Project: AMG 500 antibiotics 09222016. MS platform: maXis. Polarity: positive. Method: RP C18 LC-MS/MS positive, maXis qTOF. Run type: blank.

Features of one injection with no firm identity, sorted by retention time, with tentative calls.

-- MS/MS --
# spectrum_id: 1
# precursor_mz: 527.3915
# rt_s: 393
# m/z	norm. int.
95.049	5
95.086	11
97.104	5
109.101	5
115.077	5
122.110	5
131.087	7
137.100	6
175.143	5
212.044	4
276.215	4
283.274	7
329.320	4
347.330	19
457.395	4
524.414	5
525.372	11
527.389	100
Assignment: Ion formula probably C28H56NaO7+. This ion alone may not settle the call.

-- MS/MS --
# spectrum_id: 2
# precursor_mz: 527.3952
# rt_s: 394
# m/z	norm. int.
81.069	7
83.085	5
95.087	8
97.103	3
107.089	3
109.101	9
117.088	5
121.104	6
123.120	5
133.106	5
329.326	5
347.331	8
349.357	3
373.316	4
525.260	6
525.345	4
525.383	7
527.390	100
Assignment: Ion formula probably C30H55O7+.

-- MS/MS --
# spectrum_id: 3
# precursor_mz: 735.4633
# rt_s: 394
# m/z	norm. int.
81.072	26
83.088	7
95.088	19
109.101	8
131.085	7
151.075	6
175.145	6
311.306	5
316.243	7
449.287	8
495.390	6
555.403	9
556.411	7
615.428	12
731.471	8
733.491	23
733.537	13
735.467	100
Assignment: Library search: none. Formula: undetermined. Low-mass fragments fit 131.085 C10H11+, 109.101 C8H13+.

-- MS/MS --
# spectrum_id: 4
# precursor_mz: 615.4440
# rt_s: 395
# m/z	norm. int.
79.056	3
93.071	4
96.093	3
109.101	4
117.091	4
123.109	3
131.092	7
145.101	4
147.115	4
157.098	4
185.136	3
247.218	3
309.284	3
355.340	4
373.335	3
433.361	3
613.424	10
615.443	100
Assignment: Ion formula C32H64NaO9+; adduct and structure open. This ion alone may not settle the call.

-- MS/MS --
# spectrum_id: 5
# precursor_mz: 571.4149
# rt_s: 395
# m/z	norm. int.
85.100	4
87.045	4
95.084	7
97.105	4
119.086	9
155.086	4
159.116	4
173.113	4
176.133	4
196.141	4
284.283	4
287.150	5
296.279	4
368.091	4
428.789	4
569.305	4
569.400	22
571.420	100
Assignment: Ion formula probably C30H60NaO8+. This ion alone may not settle the call.

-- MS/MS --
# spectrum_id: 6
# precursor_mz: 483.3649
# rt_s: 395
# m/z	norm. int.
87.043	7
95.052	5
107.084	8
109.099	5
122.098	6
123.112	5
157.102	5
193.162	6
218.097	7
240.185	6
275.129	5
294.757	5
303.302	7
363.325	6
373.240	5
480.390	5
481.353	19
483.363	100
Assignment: Ion formula probably C26H52NaO6+. This ion alone may not settle the call.

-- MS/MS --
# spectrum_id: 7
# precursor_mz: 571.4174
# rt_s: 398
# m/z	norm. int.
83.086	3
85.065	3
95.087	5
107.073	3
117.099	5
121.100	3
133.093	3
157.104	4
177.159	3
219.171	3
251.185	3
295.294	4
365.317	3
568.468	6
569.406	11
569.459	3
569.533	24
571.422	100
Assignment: Ion formula probably C30H60NaO8+. This ion alone may not settle the call.

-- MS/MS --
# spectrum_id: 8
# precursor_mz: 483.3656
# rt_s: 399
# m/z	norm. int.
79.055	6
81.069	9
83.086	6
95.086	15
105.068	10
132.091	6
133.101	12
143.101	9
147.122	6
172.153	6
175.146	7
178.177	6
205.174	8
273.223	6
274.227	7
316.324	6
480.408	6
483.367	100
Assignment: Ion formula probably C26H52NaO6+. This ion alone may not settle the call.

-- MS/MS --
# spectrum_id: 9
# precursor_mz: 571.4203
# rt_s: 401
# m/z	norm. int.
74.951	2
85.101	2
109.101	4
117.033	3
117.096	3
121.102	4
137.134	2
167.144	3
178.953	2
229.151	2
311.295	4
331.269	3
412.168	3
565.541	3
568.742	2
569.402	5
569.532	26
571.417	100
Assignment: Ion formula probably C30H60NaO8+. This ion alone may not settle the call.

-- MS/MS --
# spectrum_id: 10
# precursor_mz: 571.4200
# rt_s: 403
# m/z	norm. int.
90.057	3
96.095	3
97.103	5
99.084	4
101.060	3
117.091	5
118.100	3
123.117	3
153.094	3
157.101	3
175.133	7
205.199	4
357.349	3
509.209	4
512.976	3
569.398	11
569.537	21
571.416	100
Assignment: Ion formula probably C30H60NaO8+. This ion alone may not settle the call.

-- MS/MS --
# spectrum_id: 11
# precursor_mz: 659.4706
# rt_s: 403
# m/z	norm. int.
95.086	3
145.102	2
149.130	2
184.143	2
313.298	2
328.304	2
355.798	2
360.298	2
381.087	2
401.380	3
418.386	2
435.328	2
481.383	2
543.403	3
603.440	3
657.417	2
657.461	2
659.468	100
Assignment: Ion formula probably C34H68NaO10+. This ion alone may not settle the call.

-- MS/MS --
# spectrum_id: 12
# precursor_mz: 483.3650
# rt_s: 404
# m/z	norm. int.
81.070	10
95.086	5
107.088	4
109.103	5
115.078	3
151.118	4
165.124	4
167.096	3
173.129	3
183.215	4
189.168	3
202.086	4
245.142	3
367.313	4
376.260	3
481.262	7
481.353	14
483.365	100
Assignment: Ion formula probably C26H52NaO6+.

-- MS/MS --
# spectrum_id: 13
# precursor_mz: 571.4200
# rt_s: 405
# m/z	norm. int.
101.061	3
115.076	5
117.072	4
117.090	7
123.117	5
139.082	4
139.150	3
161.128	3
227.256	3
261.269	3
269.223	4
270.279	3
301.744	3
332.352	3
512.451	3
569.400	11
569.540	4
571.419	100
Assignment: Ion formula probably C30H60NaO8+. This ion alone may not settle the call.

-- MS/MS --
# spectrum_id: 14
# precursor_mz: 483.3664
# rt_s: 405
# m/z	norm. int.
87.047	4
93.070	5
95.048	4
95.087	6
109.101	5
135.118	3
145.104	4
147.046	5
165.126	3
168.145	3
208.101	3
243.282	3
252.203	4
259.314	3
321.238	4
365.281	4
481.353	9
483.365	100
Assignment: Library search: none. Formula: undetermined. Low-mass fragments fit 109.101 C8H13+, 93.070 C7H9+.

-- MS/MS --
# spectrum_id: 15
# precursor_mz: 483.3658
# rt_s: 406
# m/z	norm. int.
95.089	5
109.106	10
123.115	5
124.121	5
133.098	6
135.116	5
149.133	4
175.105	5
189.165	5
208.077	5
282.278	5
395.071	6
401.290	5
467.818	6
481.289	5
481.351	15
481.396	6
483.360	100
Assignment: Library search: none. Formula: undetermined. Low-mass fragments fit 149.133 C11H17+, 135.116 C10H15+.
